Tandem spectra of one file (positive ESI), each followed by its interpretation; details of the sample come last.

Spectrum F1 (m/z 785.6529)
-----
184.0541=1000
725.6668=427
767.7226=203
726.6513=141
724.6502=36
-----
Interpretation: Tentative composition C45H90N2O6P+. Some main peaks are unassigned, so the spectrum may be mixed. Observed at 1353 s.

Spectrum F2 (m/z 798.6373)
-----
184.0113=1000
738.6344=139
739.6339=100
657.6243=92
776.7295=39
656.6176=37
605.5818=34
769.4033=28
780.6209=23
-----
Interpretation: Tentative composition C46H89NO7P+. A better scan would help confirm this. Observed at 1346 s.

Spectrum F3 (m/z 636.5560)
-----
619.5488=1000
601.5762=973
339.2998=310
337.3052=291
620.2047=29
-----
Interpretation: Reads as inorganic or metal-containing ion. Observed at 1348 s.

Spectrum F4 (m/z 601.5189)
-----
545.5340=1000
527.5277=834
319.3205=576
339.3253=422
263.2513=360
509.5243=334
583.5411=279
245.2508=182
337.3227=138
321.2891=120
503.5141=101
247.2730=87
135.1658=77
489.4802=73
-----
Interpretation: Tentative composition C39H69O4+. A better scan would help confirm this. Observed at 1348 s.

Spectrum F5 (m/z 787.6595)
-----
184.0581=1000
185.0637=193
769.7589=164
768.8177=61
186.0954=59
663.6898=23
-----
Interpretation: Tentative composition C45H90N2O6P+. The selected precursor is its M+2 isotope peak. Observed at 1341 s.

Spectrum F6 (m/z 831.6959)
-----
184.0736=1000 <C5H15NO4P+>
125.0000=42 <C2H6O4P+>
-----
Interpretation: Likely formula C47H95N2O7P ([M+H]+, ion C47H96N2O7P+). Observed at 1352 s.

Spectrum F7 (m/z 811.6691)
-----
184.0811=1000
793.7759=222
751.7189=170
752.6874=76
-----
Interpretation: Tentative composition C47H92N2O6P+. A better scan would help confirm this. Observed at 1352 s.

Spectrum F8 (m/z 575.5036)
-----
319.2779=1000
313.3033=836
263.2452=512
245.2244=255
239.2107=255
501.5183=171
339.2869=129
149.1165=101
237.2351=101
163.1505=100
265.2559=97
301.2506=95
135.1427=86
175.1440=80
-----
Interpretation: Tentative composition C37H67O4+. A better scan would help confirm this. Observed at 1341 s.

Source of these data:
Acquired on: LTQ Velos ETD
Study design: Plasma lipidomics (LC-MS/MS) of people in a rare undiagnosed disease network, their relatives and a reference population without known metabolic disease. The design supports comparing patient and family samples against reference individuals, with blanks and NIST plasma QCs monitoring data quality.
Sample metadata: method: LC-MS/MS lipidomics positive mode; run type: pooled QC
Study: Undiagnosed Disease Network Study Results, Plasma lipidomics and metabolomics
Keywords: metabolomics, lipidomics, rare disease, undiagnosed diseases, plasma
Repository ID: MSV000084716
